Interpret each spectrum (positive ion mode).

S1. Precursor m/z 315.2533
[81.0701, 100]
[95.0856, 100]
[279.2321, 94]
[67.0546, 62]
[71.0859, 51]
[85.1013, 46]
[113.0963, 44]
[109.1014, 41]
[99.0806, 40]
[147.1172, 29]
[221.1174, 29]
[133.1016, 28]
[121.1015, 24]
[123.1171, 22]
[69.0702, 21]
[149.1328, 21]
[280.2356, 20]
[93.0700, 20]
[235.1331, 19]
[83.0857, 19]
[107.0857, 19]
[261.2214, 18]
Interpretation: Ion C18H35O4+, likely [M+H]+ of C18H34O4; structure open. Class: Fatty Acyls. It comes off at 4.8 min.
Annotated peaks: 279.2321 C18H31O2+ (loss of 2 H2O) | 261.2214 C18H29O+ (loss of 3 H2O) | 149.1328 C11H17+ (loss of C7H18O4) | 147.1172 C11H15+ (loss of C7H20O4) | 133.1016 C10H13+ (loss of C8H22O4) | 123.1171 C9H15+ (loss of C9H20O4) | 121.1015 C9H13+ (loss of C9H22O4) | 113.0963 C7H13O+ | 109.1014 C8H13+ | 107.0857 C8H11+ | 99.0806 C6H11O+ | 95.0856 C7H11+ | 93.0700 C7H9+ | 85.1013 C6H13+ | 83.0857 C6H11+ | 81.0701 C6H9+ | 71.0859 C5H11+ | 69.0702 C5H9+ | 67.0546 C5H7+

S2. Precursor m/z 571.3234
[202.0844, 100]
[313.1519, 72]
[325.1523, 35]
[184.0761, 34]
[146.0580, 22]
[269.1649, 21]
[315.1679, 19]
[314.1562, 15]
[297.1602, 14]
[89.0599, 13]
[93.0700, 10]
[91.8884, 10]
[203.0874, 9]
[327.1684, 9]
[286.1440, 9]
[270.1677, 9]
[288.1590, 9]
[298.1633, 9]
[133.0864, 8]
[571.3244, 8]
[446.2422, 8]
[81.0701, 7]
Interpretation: By mass alone: 133.0864 C6H13O3+, 93.0700 C7H9+, 89.0599 C4H9O2+, 81.0701 C6H9+. No formula scored well. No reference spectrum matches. It comes off at 4.9 min.

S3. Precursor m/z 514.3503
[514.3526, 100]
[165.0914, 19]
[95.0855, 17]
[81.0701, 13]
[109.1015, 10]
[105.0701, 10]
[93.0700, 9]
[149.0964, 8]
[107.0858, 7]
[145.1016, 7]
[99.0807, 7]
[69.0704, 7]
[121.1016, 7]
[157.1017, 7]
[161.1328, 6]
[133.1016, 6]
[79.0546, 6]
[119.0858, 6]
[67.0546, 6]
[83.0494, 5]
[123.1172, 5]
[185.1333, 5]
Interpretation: Tentative composition C29H49NNaO5+. Another ion of the same compound would help confirm this. It comes off at 4.6 min.
Annotated peaks: 514.3526 C29H49NNaO5+ precursor | 185.1333 C14H17+ | 165.0914 C10H13O2+ | 161.1328 C12H17+ | 157.1017 C12H13+ | 149.0964 C10H13O+ | 145.1016 C11H13+ | 133.1016 C10H13+ | 123.1172 C9H15+ | 121.1016 C9H13+ | 119.0858 C9H11+ | 109.1015 C8H13+ | 107.0858 C8H11+ | 105.0701 C8H9+ | 99.0807 C6H11O+ | 95.0855 C7H11+ | 93.0700 C7H9+ | 83.0494 C5H7O+ | 81.0701 C6H9+ | 79.0546 C6H7+ | 69.0704 C5H9+ | 67.0546 C5H7+

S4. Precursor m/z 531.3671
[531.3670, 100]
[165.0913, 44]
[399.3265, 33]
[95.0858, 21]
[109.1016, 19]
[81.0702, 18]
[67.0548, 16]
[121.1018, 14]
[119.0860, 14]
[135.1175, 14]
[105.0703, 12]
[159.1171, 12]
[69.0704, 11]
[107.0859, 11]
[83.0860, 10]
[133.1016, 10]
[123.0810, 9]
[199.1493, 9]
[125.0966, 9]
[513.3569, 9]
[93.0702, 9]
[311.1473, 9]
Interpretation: Ion formula C32H51O6+; adduct and structure open. A better scan would help confirm this. It comes off at 4.6 min.
Annotated peaks: 531.3670 C32H51O6+ precursor | 513.3569 C32H49O5+ (loss of H2O) | 399.3265 C27H43O2+ (loss of C5H8O4) | 199.1493 C15H19+ | 165.0913 C10H13O2+ | 159.1171 C12H15+ | 135.1175 C10H15+ | 133.1016 C10H13+ | 125.0966 C8H13O+ | 123.0810 C8H11O+ | 121.1018 C9H13+ | 119.0860 C9H11+ | 109.1016 C8H13+ | 107.0859 C8H11+ | 105.0703 C8H9+ | 95.0858 C7H11+ | 93.0702 C7H9+ | 83.0860 C6H11+ | 81.0702 C6H9+ | 69.0704 C5H9+ | 67.0548 C5H7+

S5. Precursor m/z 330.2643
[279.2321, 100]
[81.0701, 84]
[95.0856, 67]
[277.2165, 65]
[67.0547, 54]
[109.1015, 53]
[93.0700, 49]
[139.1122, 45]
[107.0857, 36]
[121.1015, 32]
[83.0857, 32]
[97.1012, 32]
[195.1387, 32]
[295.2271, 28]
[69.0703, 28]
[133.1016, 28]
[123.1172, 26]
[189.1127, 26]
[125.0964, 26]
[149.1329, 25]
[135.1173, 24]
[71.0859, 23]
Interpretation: Ion formula C18H36NO4+; adduct and structure open. Class: Fatty Acyls. It comes off at 4.8 min.
Annotated peaks: 295.2271 C18H31O3+ (loss of H2O + NH3) | 277.2165 C18H29O2+ (loss of 2 H2O + NH3) | 189.1127 C9H17O4+ (loss of C9H19N) | 149.1329 C11H17+ (loss of C7H19NO4) | 139.1122 C9H15O+ (loss of C9H21NO3) | 135.1173 C10H15+ (loss of C8H21NO4) | 133.1016 C10H13+ (loss of C8H23NO4) | 125.0964 C8H13O+ | 123.1172 C9H15+ | 121.1015 C9H13+ | 109.1015 C8H13+ | 107.0857 C8H11+ | 97.1012 C7H13+ | 95.0856 C7H11+ | 93.0700 C7H9+ | 83.0857 C6H11+ | 81.0701 C6H9+ | 71.0859 C5H11+ | 69.0703 C5H9+ | 67.0547 C5H7+

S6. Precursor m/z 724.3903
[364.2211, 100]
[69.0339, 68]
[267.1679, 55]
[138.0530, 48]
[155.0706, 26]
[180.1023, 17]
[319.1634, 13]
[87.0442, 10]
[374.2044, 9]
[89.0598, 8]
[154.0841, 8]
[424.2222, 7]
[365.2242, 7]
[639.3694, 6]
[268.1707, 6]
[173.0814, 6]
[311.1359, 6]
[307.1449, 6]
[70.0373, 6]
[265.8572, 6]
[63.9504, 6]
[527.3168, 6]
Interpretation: By mass alone: 173.0814 C8H13O4+, 155.0706 C8H11O3+, 89.0598 C4H9O2+, 87.0442 C4H7O2+, 69.0339 C4H5O+. No formula scored well. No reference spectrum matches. It comes off at 4.6 min.

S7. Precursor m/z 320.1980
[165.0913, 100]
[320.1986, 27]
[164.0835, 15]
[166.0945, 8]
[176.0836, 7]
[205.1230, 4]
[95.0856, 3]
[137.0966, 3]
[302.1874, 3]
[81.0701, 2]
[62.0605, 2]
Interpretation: Ranked ion formulas (unconfirmed): C17H26N3O3+ 0.50; C15H31NO4P+ 0.49. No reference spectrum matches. It comes off at 4.8 min.

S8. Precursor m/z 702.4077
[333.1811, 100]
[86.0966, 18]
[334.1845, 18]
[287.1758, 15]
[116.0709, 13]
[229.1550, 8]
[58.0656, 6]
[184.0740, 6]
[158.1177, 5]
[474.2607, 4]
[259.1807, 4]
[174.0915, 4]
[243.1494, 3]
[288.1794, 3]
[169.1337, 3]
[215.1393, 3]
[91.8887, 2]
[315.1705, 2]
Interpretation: By mass alone: 158.1177 C8H16NO2+, 116.0709 C5H10NO2+, 86.0966 C5H12N+, 58.0656 C3H8N+. No formula scored well. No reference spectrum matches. It comes off at 4.6 min.

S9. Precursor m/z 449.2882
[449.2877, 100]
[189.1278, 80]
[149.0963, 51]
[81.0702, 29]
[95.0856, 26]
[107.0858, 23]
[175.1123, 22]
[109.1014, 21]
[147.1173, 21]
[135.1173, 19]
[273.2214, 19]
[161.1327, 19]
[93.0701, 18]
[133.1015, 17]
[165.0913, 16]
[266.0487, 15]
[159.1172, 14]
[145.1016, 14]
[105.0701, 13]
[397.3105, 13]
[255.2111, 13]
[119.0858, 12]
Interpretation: Tentative composition C24H42NaO6+. Another ion of the same compound would help confirm this. It comes off at 4.6 min.
Annotated peaks: 449.2877 C24H42NaO6+ precursor | 273.2214 C19H29O+ (loss of C5H13NaO5) | 189.1278 C13H17O+ | 175.1123 C12H15O+ | 165.0913 C10H13O2+ | 161.1327 C12H17+ | 159.1172 C12H15+ | 149.0963 C10H13O+ | 147.1173 C11H15+ | 145.1016 C11H13+ | 135.1173 C10H15+ | 133.1015 C10H13+ | 119.0858 C9H11+ | 109.1014 C8H13+ | 107.0858 C8H11+ | 105.0701 C8H9+ | 95.0856 C7H11+ | 93.0701 C7H9+ | 81.0702 C6H9+

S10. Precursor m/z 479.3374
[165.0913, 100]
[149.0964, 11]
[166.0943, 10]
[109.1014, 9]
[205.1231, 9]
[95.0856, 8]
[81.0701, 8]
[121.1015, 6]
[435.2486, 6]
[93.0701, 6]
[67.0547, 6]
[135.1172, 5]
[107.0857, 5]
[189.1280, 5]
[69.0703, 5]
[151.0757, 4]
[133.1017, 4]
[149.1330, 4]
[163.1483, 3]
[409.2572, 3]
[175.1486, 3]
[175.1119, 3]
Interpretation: Ion C28H47O6+, likely [M+H]+ of C28H46O6; structure open. It comes off at 4.9 min.
Annotated peaks: 205.1231 C13H17O2+ | 189.1280 C13H17O+ | 165.0913 C10H13O2+ | 151.0757 C9H11O2+ | 149.0964 C10H13O+ | 135.1172 C10H15+ | 133.1017 C10H13+ | 121.1015 C9H13+ | 109.1014 C8H13+ | 107.0857 C8H11+ | 95.0856 C7H11+ | 93.0701 C7H9+ | 81.0701 C6H9+ | 69.0703 C5H9+ | 67.0547 C5H7+

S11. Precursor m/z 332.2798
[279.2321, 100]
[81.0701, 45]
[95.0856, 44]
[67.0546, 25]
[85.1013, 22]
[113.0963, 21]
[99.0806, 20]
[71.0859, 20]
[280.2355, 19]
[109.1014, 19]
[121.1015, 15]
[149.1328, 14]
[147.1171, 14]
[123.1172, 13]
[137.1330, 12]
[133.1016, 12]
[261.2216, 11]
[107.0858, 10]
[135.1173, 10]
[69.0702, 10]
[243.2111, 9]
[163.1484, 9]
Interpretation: Ion C18H38NO4+, likely [M+NH4]+ of C18H34O4; structure open. It comes off at 4.8 min.
Annotated peaks: 279.2321 C18H31O2+ (loss of 2 H2O + NH3) | 261.2216 C18H29O+ (loss of H9NO3) | 243.2111 C18H27+ (loss of H11NO4) | 163.1484 C12H19+ (loss of C6H19NO4) | 149.1328 C11H17+ (loss of C7H21NO4) | 147.1171 C11H15+ (loss of C7H23NO4) | 137.1330 C10H17+ (loss of C8H21NO4) | 135.1173 C10H15+ (loss of C8H23NO4) | 133.1016 C10H13+ (loss of C8H25NO4) | 123.1172 C9H15+ | 121.1015 C9H13+ | 113.0963 C7H13O+ | 109.1014 C8H13+ | 107.0858 C8H11+ | 99.0806 C6H11O+ | 95.0856 C7H11+ | 85.1013 C6H13+ | 81.0701 C6H9+ | 71.0859 C5H11+ | 69.0702 C5H9+ | 67.0546 C5H7+

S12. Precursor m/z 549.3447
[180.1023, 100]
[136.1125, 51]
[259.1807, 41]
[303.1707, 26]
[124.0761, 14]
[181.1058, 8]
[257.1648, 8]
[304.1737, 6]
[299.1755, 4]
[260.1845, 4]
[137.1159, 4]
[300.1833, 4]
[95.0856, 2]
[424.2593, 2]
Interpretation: By mass alone: 136.1125 C9H14N+, 124.0761 C7H10NO+. No formula scored well. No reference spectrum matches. It comes off at 4.9 min.

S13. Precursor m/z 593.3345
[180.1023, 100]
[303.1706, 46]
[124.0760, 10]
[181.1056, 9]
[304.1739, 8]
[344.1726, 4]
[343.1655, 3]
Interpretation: Tentatively Urobilinogen, CCC1=C(C)C(Cc2[nH]c(Cc3[nH]c(CC4NC(=O)C(C)=C4CC)c(C)c3CCC(=O)O)c(CCC(=O)O)c2C)NC1=O (C33H44N4O6, [M+H]+). Class: Tetrapyrroles and derivatives. It comes off at 4.8 min.
Annotated peaks: 303.1706 C17H23N2O3+ | 180.1023 C10H14NO2+ | 124.0760 C7H10NO+
Chance of each structure for C33H44N4O6 [M+H]+: Urobilinogen, CCC1=C(C)C(Cc2[nH]c(Cc3[nH]c(CC4NC(=O)C(C)=C4CC)c(C)c3CCC(=O)O)c(CCC(=O)O)c2C)NC1=O: 0.65 | CCC1=C(C)C(Cc2[nH]c(Cc3[nH]c(CC4NC(=O)C(CC)=C4C)c(C)c3CCC(=O)O)c(CCC(=O)O)c2C)NC1=O: 0.06 | not listed: 0.29

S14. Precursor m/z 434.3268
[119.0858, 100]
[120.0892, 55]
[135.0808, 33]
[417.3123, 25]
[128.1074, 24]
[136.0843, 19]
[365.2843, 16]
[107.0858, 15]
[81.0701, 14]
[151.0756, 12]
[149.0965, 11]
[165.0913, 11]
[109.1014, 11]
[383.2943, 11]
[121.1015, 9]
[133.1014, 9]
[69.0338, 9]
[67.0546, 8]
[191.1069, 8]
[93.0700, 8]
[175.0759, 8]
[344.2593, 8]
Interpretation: Ion formula C26H44NO4+; adduct and structure open. A better scan would help confirm this. It comes off at 4.8 min.
Annotated peaks: 344.2593 C22H34NO2+ (loss of C4H10O2) | 191.1069 C12H15O2+ | 175.0759 C11H11O2+ | 165.0913 C10H13O2+ | 151.0756 C9H11O2+ | 149.0965 C10H13O+ | 135.0808 C9H11O+ | 133.1014 C10H13+ | 128.1074 C7H14NO+ | 121.1015 C9H13+ | 119.0858 C9H11+ | 109.1014 C8H13+ | 107.0858 C8H11+ | 93.0700 C7H9+ | 81.0701 C6H9+ | 69.0338 C4H5O+ | 67.0546 C5H7+

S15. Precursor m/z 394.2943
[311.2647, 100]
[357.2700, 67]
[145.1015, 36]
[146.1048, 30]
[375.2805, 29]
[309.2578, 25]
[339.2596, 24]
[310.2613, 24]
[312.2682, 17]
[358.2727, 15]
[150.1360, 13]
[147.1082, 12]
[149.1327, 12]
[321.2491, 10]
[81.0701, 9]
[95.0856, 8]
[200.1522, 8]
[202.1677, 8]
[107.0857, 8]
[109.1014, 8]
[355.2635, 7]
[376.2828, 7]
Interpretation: Tentative composition C23H40NO4+. A better scan would help confirm this. Much of the strong signal is not assigned to this ion. It comes off at 4.7 min.

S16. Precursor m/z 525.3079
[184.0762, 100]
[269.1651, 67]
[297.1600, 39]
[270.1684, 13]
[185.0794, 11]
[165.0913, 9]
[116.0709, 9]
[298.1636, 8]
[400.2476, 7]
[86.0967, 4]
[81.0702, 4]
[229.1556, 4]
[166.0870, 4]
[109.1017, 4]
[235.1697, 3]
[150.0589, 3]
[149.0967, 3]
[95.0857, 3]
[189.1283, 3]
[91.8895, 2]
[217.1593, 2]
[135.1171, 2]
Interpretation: By mass alone: 116.0709 C5H10NO2+. Ranked ion formulas (unconfirmed): C29H41N4O5+ 0.20. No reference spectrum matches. It comes off at 4.9 min.

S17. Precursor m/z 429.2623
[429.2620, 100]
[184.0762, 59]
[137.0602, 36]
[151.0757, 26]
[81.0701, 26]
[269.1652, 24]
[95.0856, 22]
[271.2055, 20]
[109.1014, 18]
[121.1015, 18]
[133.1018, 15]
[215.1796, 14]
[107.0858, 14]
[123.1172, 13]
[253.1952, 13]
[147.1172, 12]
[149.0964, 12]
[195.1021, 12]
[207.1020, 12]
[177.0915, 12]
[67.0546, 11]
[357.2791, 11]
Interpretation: By mass alone: 151.0757 C9H11O2+, 149.0964 C10H13O+, 147.1172 C11H15+, 137.0602 C8H9O2+, 133.1018 C10H13+, 123.1172 C9H15+, 121.1015 C9H13+, 109.1014 C8H13+, 107.0858 C8H11+, 95.0856 C7H11+, 81.0701 C6H9+, 67.0546 C5H7+. No formula scored well. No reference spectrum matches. It comes off at 4.9 min.

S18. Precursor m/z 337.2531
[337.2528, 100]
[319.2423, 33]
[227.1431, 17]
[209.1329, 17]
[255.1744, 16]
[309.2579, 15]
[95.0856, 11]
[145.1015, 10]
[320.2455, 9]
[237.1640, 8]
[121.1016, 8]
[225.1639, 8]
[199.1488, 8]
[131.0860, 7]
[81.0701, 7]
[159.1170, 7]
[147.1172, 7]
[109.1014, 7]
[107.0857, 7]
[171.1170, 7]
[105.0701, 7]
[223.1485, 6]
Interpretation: Tentative composition C24H33O+. A better scan would help confirm this. It comes off at 4.7 min.
Annotated peaks: 337.2528 C24H33O+ precursor | 319.2423 C24H31+ (loss of H2O) | 309.2579 C23H33+ (loss of CO) | 255.1744 C18H23O+ (loss of C6H10) | 237.1640 C18H21+ (loss of C6H12O) | 227.1431 C16H19O+ (loss of C8H14) | 225.1639 C17H21+ (loss of C7H12O) | 223.1485 C17H19+ (loss of C7H14O) | 209.1329 C16H17+ (loss of C8H16O) | 199.1488 C15H19+ (loss of C9H14O) | 171.1170 C13H15+ (loss of C11H18O) | 159.1170 C12H15+ (loss of C12H18O) | 147.1172 C11H15+ (loss of C13H18O) | 145.1015 C11H13+ (loss of C13H20O) | 131.0860 C10H11+ | 121.1016 C9H13+ | 109.1014 C8H13+ | 107.0857 C8H11+ | 105.0701 C8H9+ | 95.0856 C7H11+ | 81.0701 C6H9+

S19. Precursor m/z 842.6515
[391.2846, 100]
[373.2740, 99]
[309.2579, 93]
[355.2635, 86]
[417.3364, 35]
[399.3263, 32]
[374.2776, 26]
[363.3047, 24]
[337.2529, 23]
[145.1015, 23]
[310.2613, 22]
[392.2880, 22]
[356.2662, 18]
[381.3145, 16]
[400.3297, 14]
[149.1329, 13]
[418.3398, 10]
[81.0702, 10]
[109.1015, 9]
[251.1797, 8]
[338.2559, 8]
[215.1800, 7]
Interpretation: By mass alone: 149.1329 C11H17+, 145.1015 C11H13+, 109.1015 C8H13+, 81.0702 C6H9+. No formula scored well. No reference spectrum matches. It comes off at 4.7 min.

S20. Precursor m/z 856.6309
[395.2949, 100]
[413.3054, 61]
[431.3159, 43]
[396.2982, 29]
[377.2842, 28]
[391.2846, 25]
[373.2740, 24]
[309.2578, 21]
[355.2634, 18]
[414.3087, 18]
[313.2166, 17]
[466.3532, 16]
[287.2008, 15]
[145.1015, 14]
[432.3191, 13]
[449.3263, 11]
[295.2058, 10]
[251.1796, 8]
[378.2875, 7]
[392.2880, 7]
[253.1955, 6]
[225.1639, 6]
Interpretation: By mass alone: 145.1015 C11H13+. No formula scored well. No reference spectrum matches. It comes off at 4.7 min.

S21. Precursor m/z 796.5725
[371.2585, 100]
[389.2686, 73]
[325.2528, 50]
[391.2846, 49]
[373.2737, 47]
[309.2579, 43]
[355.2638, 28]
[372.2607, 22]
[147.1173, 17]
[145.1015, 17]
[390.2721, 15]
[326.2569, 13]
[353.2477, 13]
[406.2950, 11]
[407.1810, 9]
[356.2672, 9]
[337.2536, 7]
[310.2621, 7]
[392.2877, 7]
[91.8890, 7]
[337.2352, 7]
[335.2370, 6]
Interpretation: Tentative composition C48H78NO8+. It comes off at 4.8 min.
Annotated peaks: 406.2950 C24H40NO4+ | 391.2846 C24H39O4+ | 389.2686 C24H37O4+ | 373.2737 C24H37O3+ | 371.2585 C24H35O3+ | 355.2638 C24H35O2+ | 353.2477 C24H33O2+ | 337.2536 C24H33O+ | 335.2370 C24H31O+ | 325.2528 C23H33O+ | 309.2579 C23H33+ | 147.1173 C11H15+ | 145.1015 C11H13+
Chance of each structure for C48H74O8 [M+NH4]+: CC(CCC(=O)O)C1CCC2C3CCC4CC(OC(=O)CCC(C)C5CCC6C7C(O)CC8CC(O)CCC8(C)C7CC(=O)C56C)CCC4(C)C3CC(=O)C12C (in silico): 0.13 | not listed: 0.87

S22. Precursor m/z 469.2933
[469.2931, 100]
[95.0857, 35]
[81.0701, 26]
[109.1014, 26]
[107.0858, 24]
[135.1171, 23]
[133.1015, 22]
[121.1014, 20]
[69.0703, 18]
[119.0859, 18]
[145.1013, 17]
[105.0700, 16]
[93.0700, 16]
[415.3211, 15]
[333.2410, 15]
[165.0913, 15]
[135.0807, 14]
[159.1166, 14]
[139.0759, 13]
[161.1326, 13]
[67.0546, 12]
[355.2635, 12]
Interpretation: Ranked ion formulas (unconfirmed): C22H46O8P+ 0.58; C27H42NaO5+ 0.11. Top candidate: [M+H]+ of C22H45O8P. If C22H46O8P+: assigned ions: 165.0913 C10H13O2+, 161.1326 C12H17+, 159.1166 C12H15+, 145.1013 C11H13+, 139.0759 C8H11O2+, 135.1171 C10H15+, 135.0807 C9H11O+, 133.1015 C10H13+, 121.1014 C9H13+, 119.0859 C9H11+, 109.1014 C8H13+, 107.0858 C8H11+, 105.0700 C8H9+, 95.0857 C7H11+, 93.0700 C7H9+, 81.0701 C6H9+, 69.0703 C5H9+, 67.0546 C5H7+. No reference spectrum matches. It comes off at 4.9 min.

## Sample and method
Organism: Homo sapiens
Mass spectrometer: Q Exactive
Preparation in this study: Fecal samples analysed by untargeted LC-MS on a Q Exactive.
Material: feces
Clinical group: inflammatory bowel disease
Title: IBD Stool Samples Metabolomics
